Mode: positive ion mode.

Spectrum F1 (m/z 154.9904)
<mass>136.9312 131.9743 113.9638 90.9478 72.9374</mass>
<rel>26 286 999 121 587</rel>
Reads as inorganic or metal-containing ion. Estimated probability 0.80. Elutes at 0.6 min.

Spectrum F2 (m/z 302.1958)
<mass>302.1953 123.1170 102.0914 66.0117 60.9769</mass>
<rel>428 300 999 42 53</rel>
<annotation>"C15H28NO5+ precursor" "C9H15+" "C5H12NO+" "" ""</annotation>
The ion is C15H28NO5+. A better scan would help confirm this. Estimated probability 0.94. Elutes at 0.5 min.
Chance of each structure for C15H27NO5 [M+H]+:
  CC1(C)CC(OC(=O)CCC(=O)O)CC(C)(C)N1CCO: 0.20
  CCON1C(C)(C)CC(OC(=O)CCC(=O)O)CC1(C)C: 0.04
  something else: 0.76

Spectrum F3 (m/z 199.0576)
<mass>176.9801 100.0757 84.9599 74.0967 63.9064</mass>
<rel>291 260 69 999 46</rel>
No annotation. Elutes at 0.8 min.

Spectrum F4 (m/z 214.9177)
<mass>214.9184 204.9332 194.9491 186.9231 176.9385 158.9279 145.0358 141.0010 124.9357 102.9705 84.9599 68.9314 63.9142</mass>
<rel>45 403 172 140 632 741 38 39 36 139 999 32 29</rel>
Reads as inorganic or metal-containing ion. Estimated probability 0.80. Elutes at 0.6 min.

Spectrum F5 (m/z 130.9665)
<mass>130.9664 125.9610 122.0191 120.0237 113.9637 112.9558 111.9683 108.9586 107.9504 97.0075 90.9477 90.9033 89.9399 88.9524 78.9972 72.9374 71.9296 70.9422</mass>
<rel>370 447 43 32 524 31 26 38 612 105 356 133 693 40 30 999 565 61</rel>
Reads as iron adduct ion (FeC2H5NO2+). Estimated probability 0.97. Elutes at 0.9 min.

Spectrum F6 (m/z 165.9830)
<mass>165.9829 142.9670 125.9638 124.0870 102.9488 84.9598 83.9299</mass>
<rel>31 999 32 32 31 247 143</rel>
Reads as inorganic or metal-containing ion. Estimated probability 0.80. Elutes at 0.7 min.

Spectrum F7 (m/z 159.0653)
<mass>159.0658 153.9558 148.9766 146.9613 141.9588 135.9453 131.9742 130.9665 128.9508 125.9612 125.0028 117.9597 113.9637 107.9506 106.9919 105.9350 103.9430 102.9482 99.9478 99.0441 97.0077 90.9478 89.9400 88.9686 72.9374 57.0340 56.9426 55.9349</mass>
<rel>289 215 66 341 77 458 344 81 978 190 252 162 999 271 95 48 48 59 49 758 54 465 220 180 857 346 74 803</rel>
Best ion formula, uncertain: C7H11O4+. Much of the strong signal is not assigned to this ion. Elutes at 0.9 min.

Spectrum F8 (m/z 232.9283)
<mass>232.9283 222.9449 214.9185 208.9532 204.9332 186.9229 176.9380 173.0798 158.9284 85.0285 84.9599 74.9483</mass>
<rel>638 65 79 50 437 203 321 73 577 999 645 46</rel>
Reads as inorganic or metal-containing ion. Estimated probability 0.80. Elutes at 0.7 min.

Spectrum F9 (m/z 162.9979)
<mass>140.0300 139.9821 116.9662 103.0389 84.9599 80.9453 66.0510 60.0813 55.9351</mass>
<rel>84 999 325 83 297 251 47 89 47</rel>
Reads as inorganic or metal-containing ion. Estimated probability 0.80. Elutes at 0.7 min.

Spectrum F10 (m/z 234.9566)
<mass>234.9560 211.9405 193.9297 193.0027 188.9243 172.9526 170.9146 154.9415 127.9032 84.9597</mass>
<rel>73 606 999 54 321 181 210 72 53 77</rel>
Reads as inorganic or metal-containing ion. Estimated probability 0.80. Elutes at 0.4 min.

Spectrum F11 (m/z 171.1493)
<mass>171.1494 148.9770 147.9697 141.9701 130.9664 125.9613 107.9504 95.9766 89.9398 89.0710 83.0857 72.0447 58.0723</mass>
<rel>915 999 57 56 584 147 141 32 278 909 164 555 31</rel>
Best ion formula, uncertain: C9H19N2O+. Elutes at 1.0 min.

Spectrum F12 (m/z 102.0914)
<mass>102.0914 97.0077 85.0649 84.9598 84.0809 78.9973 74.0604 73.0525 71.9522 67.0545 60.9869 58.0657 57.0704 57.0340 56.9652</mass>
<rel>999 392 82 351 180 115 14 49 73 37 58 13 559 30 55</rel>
The ion is C5H12NO+. Elutes at 0.7 min.

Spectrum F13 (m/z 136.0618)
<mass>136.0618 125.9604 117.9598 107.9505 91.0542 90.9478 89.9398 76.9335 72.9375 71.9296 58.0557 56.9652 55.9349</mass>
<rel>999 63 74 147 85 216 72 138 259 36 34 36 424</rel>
Reads as inorganic or metal-containing ion. Estimated probability 0.80. Elutes at 0.8 min.

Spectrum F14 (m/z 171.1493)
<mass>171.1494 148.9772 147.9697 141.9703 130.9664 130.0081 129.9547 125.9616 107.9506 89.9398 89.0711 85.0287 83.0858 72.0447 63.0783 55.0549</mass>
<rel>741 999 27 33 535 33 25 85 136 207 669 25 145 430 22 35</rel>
Best ion formula, uncertain: C9H19N2O+. Elutes at 0.5 min.

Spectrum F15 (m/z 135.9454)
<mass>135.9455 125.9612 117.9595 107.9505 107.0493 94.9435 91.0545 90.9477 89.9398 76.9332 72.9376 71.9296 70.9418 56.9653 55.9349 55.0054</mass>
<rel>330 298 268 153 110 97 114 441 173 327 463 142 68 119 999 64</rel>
Reads as inorganic or metal-containing ion. Estimated probability 0.80. Elutes at 0.7 min.

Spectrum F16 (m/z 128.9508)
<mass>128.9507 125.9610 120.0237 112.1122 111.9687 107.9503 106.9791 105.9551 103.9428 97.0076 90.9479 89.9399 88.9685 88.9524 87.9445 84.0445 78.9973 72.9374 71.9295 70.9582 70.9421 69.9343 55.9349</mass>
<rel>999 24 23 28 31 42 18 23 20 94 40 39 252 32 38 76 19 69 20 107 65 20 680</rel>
Reads as inorganic or metal-containing ion. Estimated probability 0.80. Elutes at 0.4 min.

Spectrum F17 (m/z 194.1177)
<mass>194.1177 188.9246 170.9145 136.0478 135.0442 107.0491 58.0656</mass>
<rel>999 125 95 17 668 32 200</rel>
<annotation>"C11H16NO2+ precursor" "" "" "" "C8H7O2+ (C3H9N lost)" "C7H7O+ (C4H9NO lost)" "C3H8N+"</annotation>
Tentatively (4-carboxyphenyl)methyl-trimethylazanium, C[N+](C)(C)Cc1ccc(C(=O)O)cc1 or a related isomer (C11H16NO2, [M]+). Estimated probability 0.52. Elutes at 0.6 min.
Chance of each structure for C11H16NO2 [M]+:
  (4-carboxyphenyl)methyl-trimethylazanium, C[N+](C)(C)Cc1ccc(C(=O)O)cc1: 0.39
  (3-carboxyphenyl)methyl-trimethylazanium, C[N+](C)(C)Cc1cccc(C(=O)O)c1: 0.03
  something else: 0.58

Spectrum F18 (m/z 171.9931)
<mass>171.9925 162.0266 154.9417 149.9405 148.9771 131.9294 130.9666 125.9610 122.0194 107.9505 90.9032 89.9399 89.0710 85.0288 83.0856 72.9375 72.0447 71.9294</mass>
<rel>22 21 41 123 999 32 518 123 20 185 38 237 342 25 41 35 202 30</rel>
Reads as inorganic or metal-containing ion. Estimated probability 0.80. Elutes at 0.6 min.

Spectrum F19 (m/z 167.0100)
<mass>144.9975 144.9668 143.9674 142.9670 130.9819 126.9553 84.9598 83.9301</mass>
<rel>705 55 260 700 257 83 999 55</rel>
Reads as inorganic or metal-containing ion. Estimated probability 0.80. Elutes at 0.4 min.

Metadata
Organism or sample type: Mus musculus
Acquired on: Q Exactive
Preparation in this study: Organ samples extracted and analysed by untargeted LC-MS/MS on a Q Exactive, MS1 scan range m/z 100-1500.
Sample metadata: material: heart; sex: female
Project: ABX 3D Mouse Plates 22-28
Repository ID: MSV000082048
